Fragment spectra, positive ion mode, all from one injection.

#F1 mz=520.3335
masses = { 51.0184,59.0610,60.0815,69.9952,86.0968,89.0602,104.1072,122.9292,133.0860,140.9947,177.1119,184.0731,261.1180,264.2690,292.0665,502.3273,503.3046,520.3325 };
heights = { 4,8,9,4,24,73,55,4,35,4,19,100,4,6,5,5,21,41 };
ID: Small ions: 133.0860 C6H13O3+, 104.1072 C5H14NO+, 89.0602 C4H9O2+, 86.0968 C5H12N+, 60.0815 C3H10N+, 59.0610 C2H7N2+. Elutes at 21.4 min.

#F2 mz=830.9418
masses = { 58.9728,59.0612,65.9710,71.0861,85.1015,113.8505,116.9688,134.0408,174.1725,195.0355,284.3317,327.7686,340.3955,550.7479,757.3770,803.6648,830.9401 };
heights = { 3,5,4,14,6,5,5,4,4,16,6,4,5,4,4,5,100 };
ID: Small ions: 85.1015 C6H13+, 71.0861 C5H11+. Elutes at 21.0 min.

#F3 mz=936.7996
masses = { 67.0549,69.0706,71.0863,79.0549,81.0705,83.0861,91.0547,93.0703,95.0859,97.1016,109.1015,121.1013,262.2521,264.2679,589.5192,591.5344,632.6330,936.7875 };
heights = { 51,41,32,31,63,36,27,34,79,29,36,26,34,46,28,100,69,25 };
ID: Tentative composition C58H107NNaO6+. This ion alone may not settle the call. Elutes at 18.5 min.
Fragment ions: 67.0549 C5H7+; 69.0706 C5H9+; 71.0863 C5H11+; 79.0549 C6H7+; 81.0705 C6H9+; 83.0861 C6H11+; 91.0547 C7H7+; 93.0703 C7H9+; 95.0859 C7H11+; 97.1016 C7H13+; 109.1015 C8H13+; 121.1013 C9H13+; 262.2521 C16H33NNa+; 264.2679 C16H35NNa+; 591.5344 C36H72NaO4+; 632.6330 C40H83NNaO2+

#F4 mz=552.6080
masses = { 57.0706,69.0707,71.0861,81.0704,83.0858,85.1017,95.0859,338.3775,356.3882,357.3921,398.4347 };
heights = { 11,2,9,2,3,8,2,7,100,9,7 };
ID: Ion formula C37H78NO+; adduct and structure open. Elutes at 19.8 min.

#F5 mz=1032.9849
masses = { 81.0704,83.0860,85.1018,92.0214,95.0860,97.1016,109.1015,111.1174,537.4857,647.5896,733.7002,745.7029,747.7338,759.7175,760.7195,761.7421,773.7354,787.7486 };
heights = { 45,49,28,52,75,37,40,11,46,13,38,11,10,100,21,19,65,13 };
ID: Small ions: 111.1174 C8H15+, 109.1015 C8H13+, 97.1016 C7H13+, 95.0860 C7H11+, 85.1018 C6H13+, 83.0860 C6H11+, 81.0704 C6H9+. Elutes at 20.6 min.

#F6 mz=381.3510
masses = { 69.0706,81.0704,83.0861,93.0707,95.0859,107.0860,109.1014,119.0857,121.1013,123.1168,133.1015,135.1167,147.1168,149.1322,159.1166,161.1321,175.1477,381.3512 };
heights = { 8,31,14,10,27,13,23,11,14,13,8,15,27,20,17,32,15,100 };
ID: Ion C28H45+, likely [M+H-H2O]+ of C28H46O; structure open. Class: Steroids and steroid derivatives. Elutes at 18.8 min.
Fragment ions: 69.0706 C5H9+; 81.0704 C6H9+; 83.0861 C6H11+; 93.0707 C7H9+; 95.0859 C7H11+; 107.0860 C8H11+; 109.1014 C8H13+; 119.0857 C9H11+; 121.1013 C9H13+; 123.1168 C9H15+; 133.1015 C10H13+; 135.1167 C10H15+; 147.1168 C11H15+; 149.1322 C11H17+; 159.1166 C12H15+; 161.1321 C12H17+; 175.1477 C13H19+; 381.3512 C28H45+ (precursor)
Chance of each structure for C28H46O [M+H-H2O]+: 24-Methylenecholesterol, C=C(CCC(C)C1CCC2C3CC=C4CC(O)CCC4(C)C3CCC12C)C(C)C: 0.12; none of these: 0.88

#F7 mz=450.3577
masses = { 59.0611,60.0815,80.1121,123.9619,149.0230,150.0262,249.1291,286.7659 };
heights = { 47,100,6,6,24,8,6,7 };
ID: Small ions: 60.0815 C3H10N+, 59.0611 C2H7N2+. Elutes at 21.9 min.

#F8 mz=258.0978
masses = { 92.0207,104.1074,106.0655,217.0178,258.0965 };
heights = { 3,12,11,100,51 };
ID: Small ions: 106.0655 C7H8N+, 104.1074 C5H14NO+. Elutes at 21.5 min.

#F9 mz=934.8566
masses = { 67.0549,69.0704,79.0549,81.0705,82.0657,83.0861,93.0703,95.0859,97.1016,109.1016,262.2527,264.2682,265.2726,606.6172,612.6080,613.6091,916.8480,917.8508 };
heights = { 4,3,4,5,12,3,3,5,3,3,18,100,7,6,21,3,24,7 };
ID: Mass differences fit H2O to 916.8480. Small ions: 82.0657 C5H8N+. Elutes at 18.4 min.

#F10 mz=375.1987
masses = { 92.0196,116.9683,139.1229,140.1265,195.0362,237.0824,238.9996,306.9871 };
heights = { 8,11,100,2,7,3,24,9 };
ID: Small ions: 139.1229 C8H15N2+. Formula candidates: C14H27N6O6+ 0.13. Elutes at 20.3 min.

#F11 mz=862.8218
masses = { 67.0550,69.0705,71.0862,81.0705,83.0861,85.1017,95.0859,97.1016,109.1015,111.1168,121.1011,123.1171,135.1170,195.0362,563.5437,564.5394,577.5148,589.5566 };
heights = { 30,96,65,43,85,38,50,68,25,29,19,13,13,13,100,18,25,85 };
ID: Ion formula C55H108NO5+; adduct and structure open. Elutes at 19.4 min.
Fragment ions: 67.0550 C5H7+; 69.0705 C5H9+; 71.0862 C5H11+; 81.0705 C6H9+; 83.0861 C6H11+; 85.1017 C6H13+; 95.0859 C7H11+; 97.1016 C7H13+; 109.1015 C8H13+; 111.1168 C8H15+; 121.1011 C9H13+; 123.1171 C9H15+; 135.1170 C10H15+; 589.5566 C39H73O3+

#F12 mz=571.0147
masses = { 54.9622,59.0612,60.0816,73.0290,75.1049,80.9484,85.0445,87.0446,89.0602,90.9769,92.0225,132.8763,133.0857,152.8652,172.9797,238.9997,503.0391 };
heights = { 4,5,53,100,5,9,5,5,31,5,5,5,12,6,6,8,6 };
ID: Small ions: 89.0602 C4H9O2+, 73.0290 C3H5O2+. Elutes at 21.3 min.

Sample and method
Sample origin: Homo sapiens
Mass spectrometer: Q-Exactive MS
Study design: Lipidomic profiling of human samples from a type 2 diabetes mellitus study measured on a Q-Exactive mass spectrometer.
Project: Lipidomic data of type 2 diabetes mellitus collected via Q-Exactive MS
Keywords: metabolomics
Accession: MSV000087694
